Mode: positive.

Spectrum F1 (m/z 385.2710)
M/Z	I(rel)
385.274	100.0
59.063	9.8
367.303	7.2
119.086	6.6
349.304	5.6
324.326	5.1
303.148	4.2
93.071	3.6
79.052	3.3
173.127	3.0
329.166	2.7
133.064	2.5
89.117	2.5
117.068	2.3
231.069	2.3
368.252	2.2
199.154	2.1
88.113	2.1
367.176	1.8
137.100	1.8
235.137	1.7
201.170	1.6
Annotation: Small ions: 119.086 C9H11+, 93.071 C7H9+, 88.113 C5H14N+. Retention 1.2 min.

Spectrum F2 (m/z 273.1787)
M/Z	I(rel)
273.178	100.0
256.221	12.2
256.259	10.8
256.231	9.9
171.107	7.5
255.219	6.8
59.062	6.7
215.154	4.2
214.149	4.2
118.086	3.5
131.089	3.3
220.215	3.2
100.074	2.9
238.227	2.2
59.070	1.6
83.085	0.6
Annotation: Small ions: 118.086 C5H12NO2+, 83.085 C6H11+. Retention 1.5 min.

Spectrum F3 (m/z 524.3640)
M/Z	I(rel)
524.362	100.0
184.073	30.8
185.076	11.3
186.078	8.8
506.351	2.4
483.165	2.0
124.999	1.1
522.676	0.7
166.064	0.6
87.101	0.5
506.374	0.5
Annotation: Best ion formula, uncertain: C26H53NO7P+. What was isolated is the M+2 isotope of that ion. Estimated probability 0.82. Retention 1.6 min.

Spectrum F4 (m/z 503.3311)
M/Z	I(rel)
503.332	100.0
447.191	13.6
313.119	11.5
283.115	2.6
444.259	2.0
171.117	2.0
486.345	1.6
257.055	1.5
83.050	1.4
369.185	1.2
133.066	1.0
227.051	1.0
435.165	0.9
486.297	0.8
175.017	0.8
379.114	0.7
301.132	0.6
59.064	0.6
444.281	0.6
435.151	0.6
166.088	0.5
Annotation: Mass differences fit C3H9N to 444.259. Small ions: 171.117 C13H15+, 83.050 C5H7O+. Retention 2.1 min.

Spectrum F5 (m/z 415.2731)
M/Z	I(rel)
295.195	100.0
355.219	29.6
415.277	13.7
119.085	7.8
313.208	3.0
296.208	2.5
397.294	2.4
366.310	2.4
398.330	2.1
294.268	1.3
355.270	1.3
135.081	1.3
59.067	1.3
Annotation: Small ions: 119.085 C9H11+. Ranked ion formulas (unconfirmed): C28H35N2O+ (63% of fragment height). Retention 2.3 min.

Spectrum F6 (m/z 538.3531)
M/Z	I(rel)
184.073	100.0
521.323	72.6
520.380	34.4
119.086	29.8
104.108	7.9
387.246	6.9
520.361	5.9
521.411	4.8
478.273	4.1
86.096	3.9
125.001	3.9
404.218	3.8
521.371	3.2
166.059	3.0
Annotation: Small ions: 119.086 C9H11+, 104.108 C5H14NO+. Retention 2.7 min.

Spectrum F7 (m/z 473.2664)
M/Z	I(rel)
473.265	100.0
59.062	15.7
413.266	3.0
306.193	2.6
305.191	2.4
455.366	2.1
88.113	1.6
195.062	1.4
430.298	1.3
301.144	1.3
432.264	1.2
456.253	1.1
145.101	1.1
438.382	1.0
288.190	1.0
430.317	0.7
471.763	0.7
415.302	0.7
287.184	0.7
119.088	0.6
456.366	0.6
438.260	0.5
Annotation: Small ions: 145.101 C11H13+, 88.113 C5H14N+. Retention 2.9 min.

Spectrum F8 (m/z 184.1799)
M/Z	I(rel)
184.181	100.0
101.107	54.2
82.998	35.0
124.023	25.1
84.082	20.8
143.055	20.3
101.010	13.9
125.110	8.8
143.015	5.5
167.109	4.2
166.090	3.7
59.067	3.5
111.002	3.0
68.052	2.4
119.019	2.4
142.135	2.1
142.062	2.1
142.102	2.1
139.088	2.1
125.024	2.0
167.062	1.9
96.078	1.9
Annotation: Best ion formula, uncertain: C10H22N3+. The call may need more than this one scan. Retention 3.0 min.

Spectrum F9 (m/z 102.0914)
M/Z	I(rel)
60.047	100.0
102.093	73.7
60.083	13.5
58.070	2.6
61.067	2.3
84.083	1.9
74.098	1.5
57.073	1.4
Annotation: Best ion formula, uncertain: C5H12NO+. Retention 3.2 min.

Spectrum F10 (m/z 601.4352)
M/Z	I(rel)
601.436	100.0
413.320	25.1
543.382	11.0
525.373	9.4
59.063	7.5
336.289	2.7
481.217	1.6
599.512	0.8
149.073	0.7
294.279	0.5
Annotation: Ranked ion formulas (unconfirmed): C39H57N2O3+ (71% of fragment height). Retention 3.2 min.

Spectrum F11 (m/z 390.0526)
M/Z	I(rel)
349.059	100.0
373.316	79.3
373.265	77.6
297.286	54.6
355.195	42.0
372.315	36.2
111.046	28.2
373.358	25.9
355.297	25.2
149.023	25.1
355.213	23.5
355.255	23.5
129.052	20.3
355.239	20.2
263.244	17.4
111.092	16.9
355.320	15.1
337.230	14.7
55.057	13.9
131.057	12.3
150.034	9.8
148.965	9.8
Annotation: Small ions: 111.092 C6H11N2+. Retention 3.9 min.

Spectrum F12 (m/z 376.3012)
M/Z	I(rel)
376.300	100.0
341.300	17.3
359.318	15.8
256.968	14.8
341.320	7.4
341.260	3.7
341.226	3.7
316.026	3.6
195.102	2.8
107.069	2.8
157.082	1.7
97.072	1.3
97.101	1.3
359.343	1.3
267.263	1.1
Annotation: Small ions: 107.069 C4H11O3+, 97.101 C7H13+. Retention 4.5 min.

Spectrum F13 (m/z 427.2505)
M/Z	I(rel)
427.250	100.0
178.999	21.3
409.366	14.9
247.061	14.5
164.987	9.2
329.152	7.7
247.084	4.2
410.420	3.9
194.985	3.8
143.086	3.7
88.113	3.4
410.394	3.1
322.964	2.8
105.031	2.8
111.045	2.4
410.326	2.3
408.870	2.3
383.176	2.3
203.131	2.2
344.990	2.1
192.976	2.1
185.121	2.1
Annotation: Small ions: 143.086 C11H11+, 111.045 C6H7O2+. Retention 4.6 min.

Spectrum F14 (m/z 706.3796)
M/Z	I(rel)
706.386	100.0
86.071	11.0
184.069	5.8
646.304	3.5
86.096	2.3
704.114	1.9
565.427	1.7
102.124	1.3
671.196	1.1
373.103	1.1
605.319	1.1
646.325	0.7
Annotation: Small ions: 86.096 C5H12N+, 86.071 C3H8N3+. Often a marker: 86.096 (leucine or isoleucine immonium); isomers are possible. Retention 4.6 min.

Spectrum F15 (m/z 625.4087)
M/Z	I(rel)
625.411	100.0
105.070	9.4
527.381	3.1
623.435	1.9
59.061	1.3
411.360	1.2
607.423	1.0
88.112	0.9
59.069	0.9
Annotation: Small ions: 105.070 C8H9+, 88.112 C5H14N+, 59.061 C2H7N2+. Retention 5.0 min.

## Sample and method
Sample origin: Mus musculus
Method: positive mode
Health: muscular dystrophy model
Material: tibialis anterior skeletal muscle
Genotype: mdx/mTR mutant
Data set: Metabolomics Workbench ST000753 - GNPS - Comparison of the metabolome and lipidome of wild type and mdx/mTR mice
Tags: Metabolomics Workbench, ST000753, MS analysis
Repository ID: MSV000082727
